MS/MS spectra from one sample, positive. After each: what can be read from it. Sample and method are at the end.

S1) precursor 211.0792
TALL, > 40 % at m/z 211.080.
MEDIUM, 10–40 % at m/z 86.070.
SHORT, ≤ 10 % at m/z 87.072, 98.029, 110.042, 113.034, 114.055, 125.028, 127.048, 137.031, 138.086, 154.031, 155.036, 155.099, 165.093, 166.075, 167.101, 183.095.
Fragments with one fitting formula: 114.055 C5H8NO2+, 86.070 C3H8N3+. Formula: undetermined. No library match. Elutes at 5.7 min.

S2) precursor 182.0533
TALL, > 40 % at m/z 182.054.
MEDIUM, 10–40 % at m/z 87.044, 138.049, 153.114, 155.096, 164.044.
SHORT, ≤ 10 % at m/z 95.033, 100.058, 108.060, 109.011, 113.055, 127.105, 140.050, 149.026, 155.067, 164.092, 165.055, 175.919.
Precursor loses H2O to 164.044. Fragments with one fitting formula: 87.044 C4H7O2+. Formula: undetermined. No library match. Elutes at 7.9 min.

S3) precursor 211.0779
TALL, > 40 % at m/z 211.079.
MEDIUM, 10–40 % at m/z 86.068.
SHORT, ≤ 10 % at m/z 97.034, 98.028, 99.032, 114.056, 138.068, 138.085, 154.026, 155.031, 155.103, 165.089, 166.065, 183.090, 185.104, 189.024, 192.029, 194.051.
Precursor loses NH3 to 194.051. Formula: undetermined. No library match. Elutes at 5.6 min.

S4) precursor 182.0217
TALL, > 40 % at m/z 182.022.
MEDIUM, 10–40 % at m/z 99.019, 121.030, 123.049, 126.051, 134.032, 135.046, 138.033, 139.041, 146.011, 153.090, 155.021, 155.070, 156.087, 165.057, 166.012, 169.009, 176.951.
Formula: undetermined. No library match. Elutes at 5.5 min.

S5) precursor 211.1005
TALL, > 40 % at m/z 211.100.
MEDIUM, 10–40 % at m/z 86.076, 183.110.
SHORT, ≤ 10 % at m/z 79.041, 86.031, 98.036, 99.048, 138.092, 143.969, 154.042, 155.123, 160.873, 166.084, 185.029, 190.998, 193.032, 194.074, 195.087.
Precursor loses NH3 to 194.074. Formula: undetermined. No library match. Elutes at 7.1 min.

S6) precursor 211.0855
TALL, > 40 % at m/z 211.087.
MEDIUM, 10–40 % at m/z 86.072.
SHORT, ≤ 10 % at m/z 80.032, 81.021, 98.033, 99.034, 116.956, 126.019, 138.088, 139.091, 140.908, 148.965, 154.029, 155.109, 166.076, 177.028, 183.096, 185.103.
Candidate ion formulas, none certain: C13H11N2O+, score 0.25. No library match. Elutes at 6.1 min.

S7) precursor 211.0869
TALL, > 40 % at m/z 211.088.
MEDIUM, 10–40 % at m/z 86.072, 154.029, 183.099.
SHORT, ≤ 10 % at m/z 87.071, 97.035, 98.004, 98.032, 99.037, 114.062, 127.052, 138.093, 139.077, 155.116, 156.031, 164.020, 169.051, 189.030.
Fragments with one fitting formula: 138.093 C8H12NO+. Formula: undetermined. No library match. Elutes at 6.2 min.

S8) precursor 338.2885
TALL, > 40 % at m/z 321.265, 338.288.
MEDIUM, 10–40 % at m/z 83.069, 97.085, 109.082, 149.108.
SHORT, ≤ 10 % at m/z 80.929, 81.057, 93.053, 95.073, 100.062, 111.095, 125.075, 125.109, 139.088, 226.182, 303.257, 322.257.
Fragments with one fitting formula: 93.053 C3H9O3+. Formula: undetermined. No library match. Elutes at 7.8 min.

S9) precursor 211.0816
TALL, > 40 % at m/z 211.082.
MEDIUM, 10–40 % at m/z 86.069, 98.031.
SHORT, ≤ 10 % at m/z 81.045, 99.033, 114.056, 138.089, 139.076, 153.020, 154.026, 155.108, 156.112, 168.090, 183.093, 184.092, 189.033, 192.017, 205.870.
Fragments with one fitting formula: 81.045 C4H5N2+. Formula: undetermined. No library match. Elutes at 5.8 min.

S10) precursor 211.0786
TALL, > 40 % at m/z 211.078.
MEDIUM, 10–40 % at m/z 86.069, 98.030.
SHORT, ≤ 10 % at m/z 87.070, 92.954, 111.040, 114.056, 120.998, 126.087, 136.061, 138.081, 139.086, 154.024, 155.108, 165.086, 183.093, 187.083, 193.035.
Fragments with one fitting formula: 114.056 C5H8NO2+. Formula: undetermined. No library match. Elutes at 5.6 min.

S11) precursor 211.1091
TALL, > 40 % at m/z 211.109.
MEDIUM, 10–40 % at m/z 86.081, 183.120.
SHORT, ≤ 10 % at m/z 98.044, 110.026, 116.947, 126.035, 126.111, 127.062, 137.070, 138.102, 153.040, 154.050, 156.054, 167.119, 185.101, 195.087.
Precursor loses CO2 to 167.119. Fragments with one fitting formula: 167.119 C9H15N2O+. Formula: undetermined. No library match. Elutes at 7.7 min.

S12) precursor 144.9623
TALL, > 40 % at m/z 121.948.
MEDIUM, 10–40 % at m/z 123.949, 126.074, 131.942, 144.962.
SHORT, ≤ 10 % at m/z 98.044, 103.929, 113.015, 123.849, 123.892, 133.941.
Reads as inorganic or metal-containing ion. Confidence 0.80. Elutes at 8.3 min.

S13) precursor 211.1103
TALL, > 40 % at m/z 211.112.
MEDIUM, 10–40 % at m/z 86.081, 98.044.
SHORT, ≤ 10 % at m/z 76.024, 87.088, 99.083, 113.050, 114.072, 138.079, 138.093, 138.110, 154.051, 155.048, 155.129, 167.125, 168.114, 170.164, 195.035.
Precursor loses C4H8 to 155.048. Formula: undetermined. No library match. Elutes at 7.8 min.

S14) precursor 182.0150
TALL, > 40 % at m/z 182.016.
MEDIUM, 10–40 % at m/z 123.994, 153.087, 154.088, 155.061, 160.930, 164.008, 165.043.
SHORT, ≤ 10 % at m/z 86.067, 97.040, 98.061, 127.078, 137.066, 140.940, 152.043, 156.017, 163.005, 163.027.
Formula: undetermined. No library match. Elutes at 5.0 min.

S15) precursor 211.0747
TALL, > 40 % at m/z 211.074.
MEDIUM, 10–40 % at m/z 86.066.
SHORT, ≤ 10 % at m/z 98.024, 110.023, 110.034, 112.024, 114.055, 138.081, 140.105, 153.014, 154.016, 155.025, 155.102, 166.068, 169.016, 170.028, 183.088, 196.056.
Formula: undetermined. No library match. Elutes at 5.4 min.

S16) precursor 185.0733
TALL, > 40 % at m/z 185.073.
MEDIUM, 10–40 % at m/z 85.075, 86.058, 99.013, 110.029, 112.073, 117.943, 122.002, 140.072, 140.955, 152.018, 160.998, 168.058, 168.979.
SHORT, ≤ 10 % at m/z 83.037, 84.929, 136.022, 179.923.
Fragments with one fitting formula: 85.075 C4H9N2+. Formula: undetermined. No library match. Elutes at 5.8 min.

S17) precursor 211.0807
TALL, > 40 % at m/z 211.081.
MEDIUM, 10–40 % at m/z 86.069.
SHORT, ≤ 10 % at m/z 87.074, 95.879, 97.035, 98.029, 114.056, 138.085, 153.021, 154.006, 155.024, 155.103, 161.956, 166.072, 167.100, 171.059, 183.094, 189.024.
Fragments with one fitting formula: 114.056 C5H8NO2+, 86.069 C3H8N3+. Formula: undetermined. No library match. Elutes at 5.8 min.

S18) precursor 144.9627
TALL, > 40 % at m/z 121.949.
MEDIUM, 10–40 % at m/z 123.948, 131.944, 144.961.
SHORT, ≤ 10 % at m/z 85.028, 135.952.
Reads as inorganic or metal-containing ion. Confidence 0.80. Elutes at 8.2 min.

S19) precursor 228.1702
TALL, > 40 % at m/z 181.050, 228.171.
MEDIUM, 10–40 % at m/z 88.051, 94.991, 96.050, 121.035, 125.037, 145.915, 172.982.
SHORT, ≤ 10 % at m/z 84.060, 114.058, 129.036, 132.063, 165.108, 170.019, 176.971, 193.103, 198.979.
Best ion formula, uncertain: C11H22N3O2+. This ion alone may not settle the call. Elutes at 6.2 min.

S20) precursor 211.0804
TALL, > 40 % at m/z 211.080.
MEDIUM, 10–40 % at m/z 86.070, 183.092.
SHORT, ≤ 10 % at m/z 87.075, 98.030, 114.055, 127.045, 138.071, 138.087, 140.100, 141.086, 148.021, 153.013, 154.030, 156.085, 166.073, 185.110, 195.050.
Fragments with one fitting formula: 114.055 C5H8NO2+, 86.070 C3H8N3+. Formula: undetermined. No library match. Elutes at 5.8 min.

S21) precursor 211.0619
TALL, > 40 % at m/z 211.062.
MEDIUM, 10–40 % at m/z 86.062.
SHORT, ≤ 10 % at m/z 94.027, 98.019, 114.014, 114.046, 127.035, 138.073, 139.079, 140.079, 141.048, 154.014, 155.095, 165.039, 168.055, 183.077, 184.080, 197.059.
Formula: undetermined. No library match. Elutes at 4.5 min.

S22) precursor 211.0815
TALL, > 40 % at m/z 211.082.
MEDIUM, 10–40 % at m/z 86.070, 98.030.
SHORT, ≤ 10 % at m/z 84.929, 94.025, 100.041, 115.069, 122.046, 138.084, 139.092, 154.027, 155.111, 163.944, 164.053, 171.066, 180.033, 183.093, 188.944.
Fragments with one fitting formula: 100.041 C4H6NO2+, 86.070 C3H8N3+. Formula: undetermined. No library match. Elutes at 5.8 min.

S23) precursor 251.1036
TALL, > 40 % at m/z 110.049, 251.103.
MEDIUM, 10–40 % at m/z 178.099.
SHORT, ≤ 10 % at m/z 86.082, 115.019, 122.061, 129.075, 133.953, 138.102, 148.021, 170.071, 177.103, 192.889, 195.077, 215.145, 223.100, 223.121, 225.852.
Precursor loses C2H2O3 to 177.103. Candidate ion formulas, none certain: C12H15N2O4+, score 0.76. The first would be C12H14N2O4 as [M+H]+. Under C12H15N2O4+: fragment formulas: 195.077 C9H11N2O3+, 177.103 C10H13N2O+, 122.061 C7H8NO+. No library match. Elutes at 7.4 min.

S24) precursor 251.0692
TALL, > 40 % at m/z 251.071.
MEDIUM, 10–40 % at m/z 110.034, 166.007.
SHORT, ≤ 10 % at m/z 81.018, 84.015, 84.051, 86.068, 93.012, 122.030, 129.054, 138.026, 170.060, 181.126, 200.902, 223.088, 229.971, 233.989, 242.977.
Best ion formula, uncertain: C11H12ClN4O+. Elutes at 5.5 min.

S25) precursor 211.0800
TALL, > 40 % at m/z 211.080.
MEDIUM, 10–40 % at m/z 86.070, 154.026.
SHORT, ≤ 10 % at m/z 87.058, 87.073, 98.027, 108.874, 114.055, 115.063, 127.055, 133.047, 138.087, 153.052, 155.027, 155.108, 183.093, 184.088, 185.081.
Fragments with one fitting formula: 114.055 C5H8NO2+, 86.070 C3H8N3+. Formula: undetermined. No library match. Elutes at 5.7 min.

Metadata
Study organism: Escherichia coli
Instrument: maXis 4G
Material: culture supernatant
Extract: solid-phase extraction, methanol eluate
Medium: tryptic soy broth
Project: AMG Bloom Attack
Repository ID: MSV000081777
